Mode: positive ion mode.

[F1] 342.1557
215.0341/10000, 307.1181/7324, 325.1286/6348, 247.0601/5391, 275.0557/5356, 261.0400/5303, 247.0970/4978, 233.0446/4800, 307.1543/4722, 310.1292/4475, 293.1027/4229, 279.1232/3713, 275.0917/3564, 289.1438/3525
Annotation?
Ion formula C16H24NO7+; adduct and structure open. (p = 0.99). RT 221 s.
Peak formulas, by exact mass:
247.0601: C13H11O5+ (C3H13NO2 lost)
247.0970: C14H15O4+ (C2H9NO3 lost)
275.0917: C15H15O5+ (CH9NO2 lost)
279.1232: C15H19O5+ (CH5NO2 lost)
293.1027: C15H17O6+ (CH7NO lost)
307.1181: C16H19O6+ (H2O + NH3 lost)
310.1292: C15H20NO6+ (CH4O lost)
325.1286: C16H21O7+ (NH3 lost)

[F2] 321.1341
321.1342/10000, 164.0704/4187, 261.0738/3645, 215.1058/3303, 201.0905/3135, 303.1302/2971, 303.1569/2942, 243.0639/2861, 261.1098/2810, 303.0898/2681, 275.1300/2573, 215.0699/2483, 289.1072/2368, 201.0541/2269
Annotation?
Best ion formula, uncertain: C17H21O6+. (p = 0.71). RT 221 s.
Peak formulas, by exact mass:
201.0541: C12H9O3+
201.0905: C13H13O2+
215.0699: C13H11O3+
275.1300: C16H19O4+ (CH2O2 lost)
289.1072: C16H17O5+ (CH4O lost)
321.1342: precursor
Chance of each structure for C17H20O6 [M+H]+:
CCC1OC(=O)C2=C1CC1OC(=O)C3(C)C(O)C4OC4C2(C)C13 0.10
CC1(C)CC2(O)C(=O)OC3OC45CCCC46C(CC1C326)OC5=O 0.04
not listed 0.86

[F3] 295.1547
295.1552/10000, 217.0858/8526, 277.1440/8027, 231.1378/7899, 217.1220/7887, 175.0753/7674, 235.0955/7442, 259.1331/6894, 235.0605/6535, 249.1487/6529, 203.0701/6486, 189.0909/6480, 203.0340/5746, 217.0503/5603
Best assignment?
Likely formula C16H22O5 ([M+H]+, ion C16H23O5+). (p = 0.83). RT 223 s.
Peak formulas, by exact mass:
175.0753: C11H11O2+
189.0909: C12H13O2+
217.0858: C13H13O3+ (C3H10O2 lost)
217.1220: C14H17O2+ (C2H6O3 lost)
231.1378: C15H19O2+ (CH2O2 + H2O lost)
249.1487: C15H21O3+ (CH2O2 lost)
259.1331: C16H19O3+ (2 H2O lost)
277.1440: C16H21O4+ (H2O lost)
295.1552: precursor

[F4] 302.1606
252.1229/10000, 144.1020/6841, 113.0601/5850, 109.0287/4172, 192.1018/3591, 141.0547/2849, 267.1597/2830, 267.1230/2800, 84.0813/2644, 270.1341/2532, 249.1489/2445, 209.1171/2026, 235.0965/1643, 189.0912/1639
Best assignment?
Best ion formula, uncertain: C14H24NO6+. A better scan would help confirm this. (p = 0.64). RT 220 s.
Peak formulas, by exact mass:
109.0287: C6H5O2+
113.0601: C6H9O2+
141.0547: C7H9O3+
189.0912: C12H13O2+
192.1018: C11H14NO2+
209.1171: C12H17O3+ (C2H7NO3 lost)
235.0965: C13H15O4+ (CH9NO2 lost)
252.1229: C13H18NO4+ (CH6O2 lost)
267.1230: C14H19O5+ (H2O + NH3 lost)
270.1341: C13H20NO5+ (CH4O lost)

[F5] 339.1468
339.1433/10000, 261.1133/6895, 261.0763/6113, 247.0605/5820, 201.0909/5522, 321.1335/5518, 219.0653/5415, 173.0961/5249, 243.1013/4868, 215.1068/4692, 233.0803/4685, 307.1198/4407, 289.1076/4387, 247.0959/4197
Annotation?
Reads as metal adduct ion. (p = 0.51). RT 222 s.

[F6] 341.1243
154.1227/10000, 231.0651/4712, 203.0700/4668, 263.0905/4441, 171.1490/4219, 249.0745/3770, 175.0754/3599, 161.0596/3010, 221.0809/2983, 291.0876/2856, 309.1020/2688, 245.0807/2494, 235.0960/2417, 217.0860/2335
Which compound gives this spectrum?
Likely formula C16H20O8 ([M+H]+, ion C16H21O8+). (p = 0.78). RT 219 s.
Peak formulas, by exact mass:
161.0596: C10H9O2+
175.0754: C11H11O2+
203.0700: C12H11O3+
217.0860: C13H13O3+
221.0809: C12H13O4+
231.0651: C13H11O4+
235.0960: C13H15O4+
245.0807: C14H13O4+ (C2H8O4 lost)
291.0876: C15H15O6+ (CH6O2 lost)

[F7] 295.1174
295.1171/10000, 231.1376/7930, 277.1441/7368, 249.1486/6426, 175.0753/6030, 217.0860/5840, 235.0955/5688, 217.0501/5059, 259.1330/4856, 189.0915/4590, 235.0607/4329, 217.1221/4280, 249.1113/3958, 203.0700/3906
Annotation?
Likely formula C15H18O6 ([M+H]+, ion C15H19O6+). A better scan would help confirm this. (p = 0.75). RT 222 s.
Peak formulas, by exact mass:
175.0753: C11H11O2+
189.0915: C12H13O2+
203.0700: C12H11O3+ (C3H8O3 lost)
217.0501: C12H9O4+ (C3H10O2 lost)
217.0860: C13H13O3+ (C2H6O3 lost)
217.1221: C14H17O2+ (CH2O4 lost)
235.0607: C12H11O5+ (C3H8O lost)
295.1171: precursor
Chance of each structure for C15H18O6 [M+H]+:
Merrilactone A, CC12OC3C4(C)C(=O)OCC4(C)C4(CC1O)OC(=O)CC324 0.16
not listed 0.84

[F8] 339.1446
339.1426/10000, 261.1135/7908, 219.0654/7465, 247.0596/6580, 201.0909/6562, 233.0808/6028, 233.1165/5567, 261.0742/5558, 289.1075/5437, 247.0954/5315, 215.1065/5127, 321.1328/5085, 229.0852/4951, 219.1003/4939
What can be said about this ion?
Reads as metal adduct ion. (p = 0.51). RT 224 s.

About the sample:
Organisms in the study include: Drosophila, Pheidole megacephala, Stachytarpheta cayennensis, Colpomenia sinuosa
Acquired on: Q Exactive
This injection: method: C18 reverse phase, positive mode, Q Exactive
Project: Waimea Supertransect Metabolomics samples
